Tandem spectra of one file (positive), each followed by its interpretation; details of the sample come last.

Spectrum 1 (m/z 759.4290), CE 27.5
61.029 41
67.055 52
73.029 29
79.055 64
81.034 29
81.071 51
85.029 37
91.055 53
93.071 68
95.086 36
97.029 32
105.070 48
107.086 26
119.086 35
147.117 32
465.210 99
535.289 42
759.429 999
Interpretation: C40H64NaO12+; most likely C40H64O12 as [M+Na]+. No structure assigned.
Chance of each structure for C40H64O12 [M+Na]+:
Nonactin, CC1CC2CCC(O2)C(C)C(=O)OC(C)CC2CCC(O2)C(C)C(=O)OC(C)CC2CCC(O2)C(C)C(=O)OC(C)CC2CCC(O2)C(C)C(=O)O1, p=0.10
not listed, p=0.90
Peaks:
759.429 = C40H64NaO12+ (precursor)
465.210 = C22H34NaO9+
147.117 = C11H15+
119.086 = C9H11+
107.086 = C8H11+
105.070 = C8H9+
97.029 = C5H5O2+
95.086 = C7H11+
93.071 = C7H9+
91.055 = C7H7+
85.029 = C4H5O2+
81.071 = C6H9+
81.034 = C5H5O+
79.055 = C6H7+
73.029 = C3H5O2+
67.055 = C5H7+
61.029 = C2H5O2+

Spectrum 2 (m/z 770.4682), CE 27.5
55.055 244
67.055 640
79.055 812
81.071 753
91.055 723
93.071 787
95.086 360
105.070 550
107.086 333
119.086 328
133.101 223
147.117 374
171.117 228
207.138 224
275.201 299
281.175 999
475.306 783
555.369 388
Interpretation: Small ions: 171.117 C13H15+, 147.117 C11H15+, 133.101 C10H13+, 119.086 C9H11+, 107.086 C8H11+, 105.070 C8H9+, 95.086 C7H11+, 93.071 C7H9+, 91.055 C7H7+. Commonly read as 91.055 (benzyl or tropylium), though other structures fit. Formula: undetermined. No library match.

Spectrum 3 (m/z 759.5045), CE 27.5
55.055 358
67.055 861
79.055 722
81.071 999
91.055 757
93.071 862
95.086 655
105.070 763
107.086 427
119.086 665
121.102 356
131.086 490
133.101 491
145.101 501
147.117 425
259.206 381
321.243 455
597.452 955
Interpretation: Losses from the precursor: C6H10O5 to 597.452. Small ions: 147.117 C11H15+, 145.101 C11H13+, 133.101 C10H13+, 131.086 C10H11+, 121.102 C9H13+, 119.086 C9H11+, 107.086 C8H11+, 105.070 C8H9+, 95.086 C7H11+, 93.071 C7H9+, 91.055 C7H7+. Commonly read as 91.055 (benzyl or tropylium), though other structures fit. Formula: undetermined. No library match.

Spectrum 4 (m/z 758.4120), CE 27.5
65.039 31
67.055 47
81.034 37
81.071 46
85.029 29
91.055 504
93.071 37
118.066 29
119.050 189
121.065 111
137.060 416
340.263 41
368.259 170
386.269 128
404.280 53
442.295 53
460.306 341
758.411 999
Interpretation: Small ions: 137.060 C8H9O2+, 121.065 C8H9O+, 118.066 C8H8N+, 93.071 C7H9+, 91.055 C7H7+, 81.034 C5H5O+. Commonly read as 91.055 (benzyl or tropylium), though other structures fit. Formula candidates: C41H60NO12+ (score 0.46, explains 81%). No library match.

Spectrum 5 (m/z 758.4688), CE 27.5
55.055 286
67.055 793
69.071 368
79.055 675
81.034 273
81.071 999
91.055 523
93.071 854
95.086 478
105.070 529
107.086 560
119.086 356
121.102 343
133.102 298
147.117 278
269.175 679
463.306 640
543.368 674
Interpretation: Best ion formula, uncertain: C39H68NO13+.
Peaks:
463.306 = C27H43O6+
269.175 = C15H25O4+
147.117 = C11H15+
133.102 = C10H13+
121.102 = C9H13+
119.086 = C9H11+
107.086 = C8H11+
105.070 = C8H9+
95.086 = C7H11+
93.071 = C7H9+
91.055 = C7H7+
81.071 = C6H9+
81.034 = C5H5O+
79.055 = C6H7+
69.071 = C5H9+
67.055 = C5H7+
55.055 = C4H7+

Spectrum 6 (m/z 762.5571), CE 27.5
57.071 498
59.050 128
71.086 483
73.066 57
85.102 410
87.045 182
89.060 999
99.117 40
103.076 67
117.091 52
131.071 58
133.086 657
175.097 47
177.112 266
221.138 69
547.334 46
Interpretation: C37H80NO14+; most likely C37H76O14 as [M+NH4]+. No structure assigned. Likely class: Organooxygen compounds.
Chance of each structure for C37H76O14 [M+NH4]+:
CCCCCCCCCCCOCCOCCOCCOCCOCCOCCOCCOCCOCCOCCOCCOCCOCCO, p=0.46
not listed, p=0.54
Peaks:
547.334 = C24H51O13+
221.138 = C10H21O5+
177.112 = C8H17O4+
175.097 = C8H15O4+
133.086 = C6H13O3+
131.071 = C6H11O3+
117.091 = C6H13O2+
103.076 = C5H11O2+
99.117 = C7H15+
89.060 = C4H9O2+
87.045 = C4H7O2+
85.102 = C6H13+
73.066 = C4H9O+
71.086 = C5H11+
59.050 = C3H7O+
57.071 = C4H9+

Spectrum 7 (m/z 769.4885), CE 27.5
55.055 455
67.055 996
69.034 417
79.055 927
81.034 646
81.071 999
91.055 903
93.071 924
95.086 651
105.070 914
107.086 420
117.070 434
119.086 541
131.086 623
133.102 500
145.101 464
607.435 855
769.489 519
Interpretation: Losses from the precursor: C6H10O5 to 607.435. Small ions: 145.101 C11H13+, 133.102 C10H13+, 131.086 C10H11+, 119.086 C9H11+, 117.070 C9H9+, 107.086 C8H11+, 105.070 C8H9+, 95.086 C7H11+, 93.071 C7H9+, 91.055 C7H7+. Commonly read as 91.055 (benzyl or tropylium), though other structures fit. Formula: undetermined. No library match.

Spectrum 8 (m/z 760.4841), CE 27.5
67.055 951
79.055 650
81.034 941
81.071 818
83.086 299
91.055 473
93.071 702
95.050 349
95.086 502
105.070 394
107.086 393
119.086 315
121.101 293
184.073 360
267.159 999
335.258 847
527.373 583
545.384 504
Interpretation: Small ions: 121.101 C9H13+, 119.086 C9H11+, 107.086 C8H11+, 105.070 C8H9+, 95.086 C7H11+, 95.050 C6H7O+, 93.071 C7H9+, 91.055 C7H7+. Commonly read as 91.055 (benzyl or tropylium), though other structures fit. Formula: undetermined. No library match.

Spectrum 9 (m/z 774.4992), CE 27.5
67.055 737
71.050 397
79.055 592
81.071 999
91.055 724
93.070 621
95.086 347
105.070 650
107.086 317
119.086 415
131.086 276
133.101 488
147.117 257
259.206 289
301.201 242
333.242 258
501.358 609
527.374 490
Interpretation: Small ions: 147.117 C11H15+, 133.101 C10H13+, 131.086 C10H11+, 119.086 C9H11+, 107.086 C8H11+, 105.070 C8H9+, 95.086 C7H11+, 93.070 C7H9+, 91.055 C7H7+. Commonly read as 91.055 (benzyl or tropylium), though other structures fit. Formula: undetermined. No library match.

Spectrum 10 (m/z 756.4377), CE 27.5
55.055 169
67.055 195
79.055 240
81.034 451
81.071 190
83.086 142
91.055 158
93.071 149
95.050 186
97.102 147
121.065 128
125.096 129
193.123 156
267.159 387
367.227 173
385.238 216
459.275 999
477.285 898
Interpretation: Small ions: 125.096 C8H13O+, 121.065 C8H9O+, 97.102 C7H13+, 93.071 C7H9+, 91.055 C7H7+. Commonly read as 91.055 (benzyl or tropylium), though other structures fit. Formula: undetermined. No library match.

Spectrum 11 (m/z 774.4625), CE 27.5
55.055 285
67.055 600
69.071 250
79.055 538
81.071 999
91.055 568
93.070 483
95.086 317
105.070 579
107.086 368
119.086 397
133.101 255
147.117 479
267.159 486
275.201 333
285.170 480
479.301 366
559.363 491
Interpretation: C39H68NO14+; most likely C39H64O14 as [M+NH4]+. No structure assigned.
Peaks:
479.301 = C27H43O7+
285.170 = C15H25O5+
275.201 = C18H27O2+
267.159 = C15H23O4+
147.117 = C11H15+
133.101 = C10H13+
119.086 = C9H11+
107.086 = C8H11+
105.070 = C8H9+
95.086 = C7H11+
93.070 = C7H9+
91.055 = C7H7+
81.071 = C6H9+
79.055 = C6H7+
69.071 = C5H9+
67.055 = C5H7+
55.055 = C4H7+

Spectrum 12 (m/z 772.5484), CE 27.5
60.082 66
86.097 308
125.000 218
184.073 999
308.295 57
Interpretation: Likely the lipid PC 34:3;O (C42H78NO9P, [M+H]+).
Peaks:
308.295 = C20H38NO+
184.073 = C5H15NO4P+
125.000 = C2H6O4P+
86.097 = C5H12N+
60.082 = C3H10N+

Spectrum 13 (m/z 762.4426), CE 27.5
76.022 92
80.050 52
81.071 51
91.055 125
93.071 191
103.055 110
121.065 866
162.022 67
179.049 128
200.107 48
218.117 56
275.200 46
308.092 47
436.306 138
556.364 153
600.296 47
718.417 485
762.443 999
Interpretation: C41H64NO12+; most likely C41H63NO12 as [M+H]+. No structure assigned.
Peaks:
762.443 = C41H64NO12+ (precursor)
718.417 = C39H60NO11+ (loss of C2H4O)
556.364 = C33H50NO6+
436.306 = C25H42NO5+
308.092 = C18H14NO4+
275.200 = C18H27O2+
218.117 = C13H16NO2+
200.107 = C13H14NO+
179.049 = C13H7O+
121.065 = C8H9O+
103.055 = C8H7+
93.071 = C7H9+
91.055 = C7H7+
81.071 = C6H9+
80.050 = C5H6N+

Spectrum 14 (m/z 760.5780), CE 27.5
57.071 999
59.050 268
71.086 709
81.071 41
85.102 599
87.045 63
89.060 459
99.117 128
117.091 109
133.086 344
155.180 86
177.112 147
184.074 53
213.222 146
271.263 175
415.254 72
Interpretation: C38H82NO13+; most likely C38H78O13 as [M+NH4]+. No structure assigned.
Chance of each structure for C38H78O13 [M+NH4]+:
CCCCCCCCCCOCC(C)OCC(C)OCC(C)OCC(C)OCCOCCOCCOCCOCCOCCOCCOCCO (in silico), p=0.21
not listed, p=0.79
Peaks:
415.254 = C18H39O10+
271.263 = C17H35O2+
213.222 = C14H29O+
177.112 = C8H17O4+
155.180 = C11H23+
133.086 = C6H13O3+
117.091 = C6H13O2+
99.117 = C7H15+
89.060 = C4H9O2+
87.045 = C4H7O2+
85.102 = C6H13+
81.071 = C6H9+
71.086 = C5H11+
59.050 = C3H7O+
57.071 = C4H9+

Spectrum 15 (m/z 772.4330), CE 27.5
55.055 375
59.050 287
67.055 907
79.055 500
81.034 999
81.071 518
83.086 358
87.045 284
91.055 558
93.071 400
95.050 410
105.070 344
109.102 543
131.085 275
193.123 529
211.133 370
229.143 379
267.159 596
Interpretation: Small ions: 131.085 C10H11+, 109.102 C8H13+, 105.070 C8H9+, 95.050 C6H7O+, 93.071 C7H9+, 91.055 C7H7+. Commonly read as 91.055 (benzyl or tropylium), though other structures fit. Formula: undetermined. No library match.

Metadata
Source given for the study: Calliandra haematocephala
MS platform: Q Exactive
Title: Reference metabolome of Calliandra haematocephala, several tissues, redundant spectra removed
